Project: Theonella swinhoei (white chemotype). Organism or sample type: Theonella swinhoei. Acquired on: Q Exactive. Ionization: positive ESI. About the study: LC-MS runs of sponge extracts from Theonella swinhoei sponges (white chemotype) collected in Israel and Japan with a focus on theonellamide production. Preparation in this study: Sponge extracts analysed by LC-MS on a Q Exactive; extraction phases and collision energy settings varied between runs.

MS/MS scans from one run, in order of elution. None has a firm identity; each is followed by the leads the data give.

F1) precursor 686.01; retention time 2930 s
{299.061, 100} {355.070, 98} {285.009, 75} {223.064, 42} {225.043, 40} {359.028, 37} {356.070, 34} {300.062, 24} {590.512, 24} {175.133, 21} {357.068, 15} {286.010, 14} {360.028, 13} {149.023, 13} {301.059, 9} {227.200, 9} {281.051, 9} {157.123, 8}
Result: Reads as siloxane background ion. Confidence 0.95.

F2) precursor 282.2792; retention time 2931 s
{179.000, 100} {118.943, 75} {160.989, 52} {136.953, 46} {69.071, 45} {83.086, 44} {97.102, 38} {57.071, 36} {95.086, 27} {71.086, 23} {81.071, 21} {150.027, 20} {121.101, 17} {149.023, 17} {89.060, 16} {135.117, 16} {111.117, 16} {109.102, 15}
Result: By mass alone: 97.102 C7H13+, 95.086 C7H11+, 83.086 C6H11+, 69.071 C5H9+, 57.071 C4H9+. Formula: undetermined. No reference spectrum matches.

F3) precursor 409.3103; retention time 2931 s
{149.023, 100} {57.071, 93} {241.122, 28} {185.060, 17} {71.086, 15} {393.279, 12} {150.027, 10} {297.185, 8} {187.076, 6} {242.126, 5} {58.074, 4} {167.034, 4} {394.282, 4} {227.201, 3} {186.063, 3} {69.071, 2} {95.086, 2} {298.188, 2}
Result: By mass alone: 71.086 C5H11+, 57.071 C4H9+. Formula: undetermined. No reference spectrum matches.

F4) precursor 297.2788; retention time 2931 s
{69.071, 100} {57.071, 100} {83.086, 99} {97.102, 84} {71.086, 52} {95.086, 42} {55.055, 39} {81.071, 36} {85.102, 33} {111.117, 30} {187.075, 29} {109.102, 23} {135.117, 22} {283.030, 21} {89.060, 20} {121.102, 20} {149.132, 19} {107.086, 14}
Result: By mass alone: 97.102 C7H13+, 83.086 C6H11+, 71.086 C5H11+, 69.071 C5H9+, 57.071 C4H9+. Formula: undetermined. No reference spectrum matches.

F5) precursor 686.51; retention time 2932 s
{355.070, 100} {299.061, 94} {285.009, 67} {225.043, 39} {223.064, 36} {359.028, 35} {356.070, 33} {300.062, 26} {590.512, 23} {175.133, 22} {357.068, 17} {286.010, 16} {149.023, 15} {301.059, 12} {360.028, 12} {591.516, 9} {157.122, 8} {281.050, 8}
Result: Reads as siloxane background ion. Confidence 0.95.

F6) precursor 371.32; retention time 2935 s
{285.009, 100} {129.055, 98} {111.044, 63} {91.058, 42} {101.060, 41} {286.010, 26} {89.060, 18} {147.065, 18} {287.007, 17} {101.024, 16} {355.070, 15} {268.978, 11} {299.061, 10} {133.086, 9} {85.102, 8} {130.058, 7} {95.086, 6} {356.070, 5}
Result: Reads as siloxane background ion. Confidence 0.95.

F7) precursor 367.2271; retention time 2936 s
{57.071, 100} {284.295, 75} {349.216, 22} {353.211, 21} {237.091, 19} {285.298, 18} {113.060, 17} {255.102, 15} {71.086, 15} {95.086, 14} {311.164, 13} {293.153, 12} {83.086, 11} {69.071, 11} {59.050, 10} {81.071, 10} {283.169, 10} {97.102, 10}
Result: By mass alone: 113.060 C6H9O2+, 95.086 C7H11+, 83.086 C6H11+, 71.086 C5H11+, 57.071 C4H9+. Formula: undetermined. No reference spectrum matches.

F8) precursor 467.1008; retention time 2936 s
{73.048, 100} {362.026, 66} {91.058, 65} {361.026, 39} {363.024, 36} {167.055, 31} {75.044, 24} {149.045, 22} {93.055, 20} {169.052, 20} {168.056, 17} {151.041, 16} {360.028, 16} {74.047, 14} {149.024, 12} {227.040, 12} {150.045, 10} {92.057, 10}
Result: By mass alone: 169.052 C9H5N4+, 93.055 C3H9O3+, 75.044 C3H7O2+. Formula: undetermined. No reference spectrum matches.

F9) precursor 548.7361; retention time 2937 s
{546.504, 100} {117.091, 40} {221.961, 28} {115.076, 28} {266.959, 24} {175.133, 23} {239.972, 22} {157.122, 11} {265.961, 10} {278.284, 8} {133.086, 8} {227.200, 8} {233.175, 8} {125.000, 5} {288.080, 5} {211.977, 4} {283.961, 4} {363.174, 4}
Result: By mass alone: 117.091 C6H13O2+, 115.076 C6H11O2+. Formula: undetermined. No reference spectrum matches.

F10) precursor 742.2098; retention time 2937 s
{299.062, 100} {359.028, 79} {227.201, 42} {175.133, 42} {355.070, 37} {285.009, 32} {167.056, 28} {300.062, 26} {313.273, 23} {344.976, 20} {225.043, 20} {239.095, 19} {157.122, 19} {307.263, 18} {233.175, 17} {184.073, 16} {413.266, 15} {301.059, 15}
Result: Reads as siloxane background ion. Confidence 0.95.

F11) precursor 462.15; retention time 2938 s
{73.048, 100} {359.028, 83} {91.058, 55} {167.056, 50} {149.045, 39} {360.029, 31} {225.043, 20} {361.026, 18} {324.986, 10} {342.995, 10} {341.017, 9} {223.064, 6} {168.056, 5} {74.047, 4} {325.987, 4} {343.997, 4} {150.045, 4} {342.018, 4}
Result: Reads as siloxane background ion. Confidence 0.95.

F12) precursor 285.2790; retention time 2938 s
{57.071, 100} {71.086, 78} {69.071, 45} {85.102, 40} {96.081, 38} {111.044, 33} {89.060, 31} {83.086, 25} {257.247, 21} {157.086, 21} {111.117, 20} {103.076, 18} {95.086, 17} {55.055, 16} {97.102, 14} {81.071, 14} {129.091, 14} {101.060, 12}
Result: By mass alone: 89.060 C4H9O2+, 85.102 C6H13+, 71.086 C5H11+, 69.071 C5H9+, 57.071 C4H9+. Possible markers: 89.060 (polyethylene glycol unit). Formula: undetermined. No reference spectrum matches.

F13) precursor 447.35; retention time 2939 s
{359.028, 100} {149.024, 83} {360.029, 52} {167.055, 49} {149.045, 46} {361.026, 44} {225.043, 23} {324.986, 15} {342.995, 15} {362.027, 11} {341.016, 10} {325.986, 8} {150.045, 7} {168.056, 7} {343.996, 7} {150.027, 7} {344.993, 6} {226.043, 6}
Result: Reads as siloxane background ion. Confidence 0.95.

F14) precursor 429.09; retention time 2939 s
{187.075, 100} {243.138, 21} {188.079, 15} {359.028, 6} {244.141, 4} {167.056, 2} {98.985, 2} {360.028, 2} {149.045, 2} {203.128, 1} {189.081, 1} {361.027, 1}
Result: Reads as metal adduct ion. This scan alone may not settle the call. Confidence 0.89.

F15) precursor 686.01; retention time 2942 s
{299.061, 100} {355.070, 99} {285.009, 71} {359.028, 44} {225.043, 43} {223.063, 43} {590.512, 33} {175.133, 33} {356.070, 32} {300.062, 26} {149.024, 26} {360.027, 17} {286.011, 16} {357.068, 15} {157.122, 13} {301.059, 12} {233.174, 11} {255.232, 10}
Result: Reads as siloxane background ion. Confidence 0.95.

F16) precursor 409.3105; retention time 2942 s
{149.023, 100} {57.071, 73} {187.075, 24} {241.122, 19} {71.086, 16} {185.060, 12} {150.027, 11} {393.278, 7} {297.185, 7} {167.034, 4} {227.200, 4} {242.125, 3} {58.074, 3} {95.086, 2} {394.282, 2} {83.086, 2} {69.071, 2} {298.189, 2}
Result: By mass alone: 71.086 C5H11+, 57.071 C4H9+. Formula: undetermined. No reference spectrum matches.

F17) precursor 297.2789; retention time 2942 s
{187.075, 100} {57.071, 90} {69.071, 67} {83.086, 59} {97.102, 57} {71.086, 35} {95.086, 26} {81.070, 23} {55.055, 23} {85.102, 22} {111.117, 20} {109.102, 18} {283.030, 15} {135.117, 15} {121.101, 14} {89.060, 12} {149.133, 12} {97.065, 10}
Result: By mass alone: 97.102 C7H13+, 83.086 C6H11+, 71.086 C5H11+, 69.071 C5H9+, 57.071 C4H9+. Formula: undetermined. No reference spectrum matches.

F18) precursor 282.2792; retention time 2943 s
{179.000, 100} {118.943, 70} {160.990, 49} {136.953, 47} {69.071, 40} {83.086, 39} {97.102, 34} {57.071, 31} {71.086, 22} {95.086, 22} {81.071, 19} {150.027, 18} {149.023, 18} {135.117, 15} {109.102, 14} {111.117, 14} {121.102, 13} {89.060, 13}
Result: By mass alone: 97.102 C7H13+, 83.086 C6H11+, 71.086 C5H11+, 69.071 C5H9+, 57.071 C4H9+. Formula: undetermined. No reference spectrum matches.

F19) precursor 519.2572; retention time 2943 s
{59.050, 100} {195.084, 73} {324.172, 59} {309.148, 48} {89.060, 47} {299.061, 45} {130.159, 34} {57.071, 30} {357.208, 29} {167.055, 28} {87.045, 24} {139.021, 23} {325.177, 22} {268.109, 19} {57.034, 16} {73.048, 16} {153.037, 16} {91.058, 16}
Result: By mass alone: 130.159 C8H20N+, 89.060 C4H9O2+, 87.045 C4H7O2+, 59.050 C3H7O+, 57.071 C4H9+. Possible markers: 89.060 (polyethylene glycol unit). Formula: undetermined. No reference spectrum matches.

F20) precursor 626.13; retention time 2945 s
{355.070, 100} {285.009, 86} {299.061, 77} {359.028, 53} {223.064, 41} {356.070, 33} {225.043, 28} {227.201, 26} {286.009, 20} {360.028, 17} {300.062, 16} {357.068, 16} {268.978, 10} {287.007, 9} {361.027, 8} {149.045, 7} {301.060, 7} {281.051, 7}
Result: Reads as siloxane background ion. Confidence 0.95.

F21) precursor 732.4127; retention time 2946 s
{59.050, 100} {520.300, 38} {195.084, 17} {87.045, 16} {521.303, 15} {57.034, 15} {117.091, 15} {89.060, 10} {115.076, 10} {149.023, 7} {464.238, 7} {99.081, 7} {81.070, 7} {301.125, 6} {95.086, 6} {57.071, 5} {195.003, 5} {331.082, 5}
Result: By mass alone: 117.091 C6H13O2+, 89.060 C4H9O2+, 87.045 C4H7O2+, 59.050 C3H7O+, 57.034 C3H5O+. Formula: undetermined. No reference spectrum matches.

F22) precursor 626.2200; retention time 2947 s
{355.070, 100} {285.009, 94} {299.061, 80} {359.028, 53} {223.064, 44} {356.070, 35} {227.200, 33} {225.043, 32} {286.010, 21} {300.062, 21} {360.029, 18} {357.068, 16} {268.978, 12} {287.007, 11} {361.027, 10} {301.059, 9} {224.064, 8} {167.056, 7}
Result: Reads as siloxane background ion. Confidence 0.95.

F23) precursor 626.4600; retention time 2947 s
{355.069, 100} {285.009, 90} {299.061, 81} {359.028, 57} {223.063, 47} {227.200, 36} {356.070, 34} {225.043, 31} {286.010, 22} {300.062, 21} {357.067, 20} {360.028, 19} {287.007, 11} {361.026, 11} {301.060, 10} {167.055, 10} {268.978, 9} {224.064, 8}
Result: Reads as siloxane background ion. Confidence 0.95.

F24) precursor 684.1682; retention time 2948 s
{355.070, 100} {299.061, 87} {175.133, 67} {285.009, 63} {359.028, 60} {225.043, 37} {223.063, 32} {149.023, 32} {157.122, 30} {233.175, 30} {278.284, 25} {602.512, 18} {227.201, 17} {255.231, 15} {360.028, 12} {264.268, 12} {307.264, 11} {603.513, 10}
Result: Reads as siloxane background ion. Confidence 0.95.

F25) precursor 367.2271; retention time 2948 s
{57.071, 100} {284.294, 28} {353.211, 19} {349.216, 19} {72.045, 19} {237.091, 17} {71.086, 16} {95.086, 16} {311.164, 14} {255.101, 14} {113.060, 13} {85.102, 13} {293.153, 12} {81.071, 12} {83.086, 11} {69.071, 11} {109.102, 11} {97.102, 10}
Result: By mass alone: 113.060 C6H9O2+, 95.086 C7H11+, 72.045 C3H6NO+, 71.086 C5H11+, 57.071 C4H9+. Formula: undetermined. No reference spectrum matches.
